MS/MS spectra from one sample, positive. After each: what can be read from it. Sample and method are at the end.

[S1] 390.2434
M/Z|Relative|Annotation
86.096|5|C5H12N+
120.081|9|C8H10N+
132.081|20|C9H10N+
188.144|100|C13H18N+
189.147|14|
217.170|7|C14H21N2+
231.149|32|C14H19N2O+
232.153|5|
245.165|36|C15H21N2O+
246.168|6|
273.159|8|C16H21N2O2+
277.155|78|C15H21N2O3+
278.158|19|
279.157|4|
Annotation?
Best ion formula, uncertain: C21H32N3O4+. Confidence 0.78. tR 24.5 min.

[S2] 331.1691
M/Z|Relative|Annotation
72.081|10|C4H10N+
84.081|28|C5H10N+
120.081|5|C8H10N+
129.103|13|C6H13N2O+
130.087|13|C6H12NO2+
138.092|28|C8H12NO+
140.107|7|C8H14NO+
186.092|100|C12H12NO+
187.095|13|
215.154|12|C14H19N2+
232.097|5|C13H14NO3+ (loss of C5H9NO)
282.222|6|
328.227|6|
329.223|84|
Best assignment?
Best ion formula, uncertain: C18H23N2O4+. This scan alone may not settle the call. Confidence 0.85. tR 24.5 min.

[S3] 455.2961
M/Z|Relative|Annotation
70.065|4|C4H8N+
86.096|2|
121.065|5|C8H9O+
178.159|56|C12H20N+
179.163|9|
211.145|3|C11H19N2O2+
221.128|2|
236.128|3|C13H18NO3+
298.216|3|C20H28NO+
342.206|2|
409.285|9|C26H37N2O2+ (loss of CH2O2)
410.287|3|
453.225|3|
455.291|100|C27H39N2O4+ (precursor)
Best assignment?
Best ion formula, uncertain: C27H39N2O4+. Confidence 0.76. tR 24.5 min.

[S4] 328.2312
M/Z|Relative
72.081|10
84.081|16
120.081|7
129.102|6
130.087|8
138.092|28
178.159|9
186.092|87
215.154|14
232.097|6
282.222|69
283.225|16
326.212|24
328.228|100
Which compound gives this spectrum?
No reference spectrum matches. Formula candidates: C21H30NO2+ (79% of fragment height). Neutral losses: CH2O2 to 282.222. Small ions: 138.092 C8H12NO+, 130.087 C6H12NO2+, 129.102 C6H13N2O+, 120.081 C8H10N+, 84.081 C5H10N+, 72.081 C4H10N+. Possible markers: 84.081 (lysine or pipecolate immonium). tR 24.5 min.

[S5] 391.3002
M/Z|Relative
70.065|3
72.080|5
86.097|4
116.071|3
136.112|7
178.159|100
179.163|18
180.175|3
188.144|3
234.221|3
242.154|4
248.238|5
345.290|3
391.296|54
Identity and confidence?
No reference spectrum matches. Formula candidates: C23H39N2O3+ (86% of fragment height). Small ions: 136.112 C9H14N+. tR 24.6 min.

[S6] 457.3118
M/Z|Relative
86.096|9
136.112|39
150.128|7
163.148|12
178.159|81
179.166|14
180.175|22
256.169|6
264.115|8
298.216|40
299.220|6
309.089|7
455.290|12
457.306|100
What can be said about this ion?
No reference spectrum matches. Formula candidates: C27H41N2O4+ (64% of fragment height). Small ions: 163.148 C12H19+, 150.128 C10H16N+, 136.112 C9H14N+, 86.096 C5H12N+. tR 24.6 min.

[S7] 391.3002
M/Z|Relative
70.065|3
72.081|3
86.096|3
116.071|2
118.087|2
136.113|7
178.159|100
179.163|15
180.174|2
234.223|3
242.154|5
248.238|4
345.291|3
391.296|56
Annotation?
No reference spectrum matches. Formula candidates: C23H39N2O3+ (75% of fragment height). Small ions: 136.113 C9H14N+. tR 24.7 min.

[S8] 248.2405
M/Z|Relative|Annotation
83.050|2|
115.959|1|
133.102|1|C10H13+
178.160|15|C12H20N+ (loss of C5H10)
179.162|2|
204.173|1|
208.949|1|
219.197|1|
220.141|1|
222.222|2|C15H28N+ (loss of C2H2)
245.895|1|
246.112|1|
246.130|1|
248.238|100|C17H30N+ (precursor)
Identity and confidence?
Composition C17H30N+; not identified further. This scan alone may not settle the call. Confidence 0.94. tR 24.7 min.

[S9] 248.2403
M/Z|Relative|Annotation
91.054|1|C7H7+
95.086|1|C7H11+
116.107|1|
120.081|2|C8H10N+
149.120|1|
178.160|14|C12H20N+ (loss of C5H10)
179.163|3|
218.192|1|
219.200|4|
222.222|3|C15H28N+ (loss of C2H2)
228.136|1|
246.112|1|
246.206|1|
248.238|100|C17H30N+ (precursor)
Which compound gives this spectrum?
Composition C17H30N+; not identified further. This scan alone may not settle the call. Confidence 0.92. tR 24.7 min.

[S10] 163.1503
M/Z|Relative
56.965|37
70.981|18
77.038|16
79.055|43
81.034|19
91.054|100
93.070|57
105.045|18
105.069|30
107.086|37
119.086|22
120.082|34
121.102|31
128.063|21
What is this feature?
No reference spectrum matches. Formula candidates: C12H19+ (36% of fragment height). Neutral losses: C3H6 to 121.102, C4H8 to 107.086. Small ions: 91.054 C7H7+, 79.055 C6H7+. Possible markers: 91.054 (benzyl or tropylium). tR 24.7 min.

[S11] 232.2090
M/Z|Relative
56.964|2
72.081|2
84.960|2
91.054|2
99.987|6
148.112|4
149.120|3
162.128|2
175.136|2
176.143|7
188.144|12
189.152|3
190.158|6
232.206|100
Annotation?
Best ion formula, uncertain: C16H26N+. tR 24.7 min.

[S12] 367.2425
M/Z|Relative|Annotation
146.061|16|C9H8NO+
180.175|100|C12H22N+
181.178|13|
188.071|76|C11H10NO2+
189.075|7|
196.134|10|C11H18NO2+
223.123|11|C15H15N2+
238.181|59|C14H24NO2+
239.184|12|
250.181|9|C15H24NO2+
268.191|14|
294.244|21|
295.245|8|
367.238|20|C23H31N2O2+ (precursor)
What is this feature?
Ion C23H31N2O2+, likely [M+H]+ of C23H30N2O2; structure open. Confidence 0.77. tR 24.8 min.

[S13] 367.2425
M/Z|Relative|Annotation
72.081|7|C4H10N+
121.101|8|C9H13+
130.065|8|C9H8N+
146.060|16|C9H8NO+
180.175|100|C12H22N+
181.178|17|
188.071|80|C11H10NO2+
189.074|10|
196.133|13|C11H18NO2+
238.181|50|C14H24NO2+
250.179|8|
268.191|18|
294.243|22|
367.240|13|C23H31N2O2+ (precursor)
What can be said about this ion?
Ion C23H31N2O2+, likely [M+H]+ of C23H30N2O2; structure open. Confidence 0.78. tR 24.8 min.

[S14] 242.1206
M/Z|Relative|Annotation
69.070|17|C5H9+
70.065|28|C4H8N+
81.070|20|C6H9+
84.959|16|
98.059|19|
120.081|28|C8H10N+
172.112|21|C12H14N+ (loss of C3H2O2)
180.080|17|
182.097|34|C13H12N+ (loss of C2H4O2)
194.117|38|
196.113|57|C14H14N+ (loss of CH2O2)
200.107|100|C13H14NO+ (loss of C2H2O)
201.108|20|
242.120|21|C15H16NO2+ (precursor)
Identity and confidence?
Best ion formula, uncertain: C15H16NO2+. Confidence 0.59. tR 24.9 min.

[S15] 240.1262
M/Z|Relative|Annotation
86.096|16|C5H12N+
95.085|12|C7H11+
111.044|17|C6H7O2+
113.986|14|
119.087|17|C9H11+
138.055|18|C7H8NO2+
147.082|14|
149.108|12|
152.071|17|C8H10NO2+ (loss of C4H8O2)
194.117|100|C11H16NO2+ (loss of CH2O2)
195.120|29|
196.114|22|
200.108|15|
240.125|18|C12H18NO4+ (precursor)
Best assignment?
Ion C12H18NO4+, likely [M+H]+ of C12H17NO4; structure open. Likely class: Carboxylic acids and derivatives. This scan alone may not settle the call. Confidence 0.91. tR 24.9 min.

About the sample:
MS platform: maXis
Preparation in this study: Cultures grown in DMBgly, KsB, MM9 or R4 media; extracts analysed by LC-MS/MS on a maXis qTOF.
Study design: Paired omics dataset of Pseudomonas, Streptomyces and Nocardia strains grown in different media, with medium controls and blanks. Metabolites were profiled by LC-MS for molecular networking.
Run type: medium control
Medium: MM9
Study: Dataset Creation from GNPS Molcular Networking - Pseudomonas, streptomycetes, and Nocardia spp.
